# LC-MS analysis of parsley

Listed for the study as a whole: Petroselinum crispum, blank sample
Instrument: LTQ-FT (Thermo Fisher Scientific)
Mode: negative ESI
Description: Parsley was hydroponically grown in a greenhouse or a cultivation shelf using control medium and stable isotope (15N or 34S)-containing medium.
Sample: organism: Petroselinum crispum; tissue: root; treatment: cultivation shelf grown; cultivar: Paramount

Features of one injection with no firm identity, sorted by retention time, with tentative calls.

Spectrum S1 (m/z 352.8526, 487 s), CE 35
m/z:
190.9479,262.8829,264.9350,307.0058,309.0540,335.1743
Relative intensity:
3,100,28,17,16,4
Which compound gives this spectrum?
Reads as inorganic or metal-containing ion. Estimated probability 0.65.

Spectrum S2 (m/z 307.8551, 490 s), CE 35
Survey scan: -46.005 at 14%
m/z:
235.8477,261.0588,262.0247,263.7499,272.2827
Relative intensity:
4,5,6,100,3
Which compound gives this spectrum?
Reads as inorganic or metal-containing ion. Estimated probability 0.65.

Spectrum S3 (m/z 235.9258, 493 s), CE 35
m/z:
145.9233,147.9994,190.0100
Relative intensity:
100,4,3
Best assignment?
Reads as inorganic or metal-containing ion. Estimated probability 0.65.

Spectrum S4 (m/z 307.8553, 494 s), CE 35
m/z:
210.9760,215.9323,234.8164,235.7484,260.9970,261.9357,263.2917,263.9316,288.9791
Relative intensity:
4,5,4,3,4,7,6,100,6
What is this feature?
Tentative composition C7H4Br2NO3-. This scan alone may not settle the call. Much of the strong signal is not assigned to this ion.

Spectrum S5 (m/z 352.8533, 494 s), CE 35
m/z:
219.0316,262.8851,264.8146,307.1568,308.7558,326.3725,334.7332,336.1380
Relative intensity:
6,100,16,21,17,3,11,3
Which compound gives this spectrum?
Reads as inorganic or metal-containing ion. Estimated probability 0.65.

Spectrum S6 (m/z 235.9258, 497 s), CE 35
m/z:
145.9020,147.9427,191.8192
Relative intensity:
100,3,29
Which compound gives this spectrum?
Reads as inorganic or metal-containing ion. Estimated probability 0.65.

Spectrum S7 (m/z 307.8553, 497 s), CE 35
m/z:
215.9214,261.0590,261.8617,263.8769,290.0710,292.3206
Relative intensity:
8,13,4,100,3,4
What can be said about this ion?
Reads as inorganic or metal-containing ion. Estimated probability 0.65.

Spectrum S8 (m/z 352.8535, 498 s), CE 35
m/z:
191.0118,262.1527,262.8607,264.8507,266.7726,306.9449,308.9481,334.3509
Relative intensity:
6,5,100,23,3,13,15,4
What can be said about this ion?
Reads as inorganic or metal-containing ion. Estimated probability 0.65.
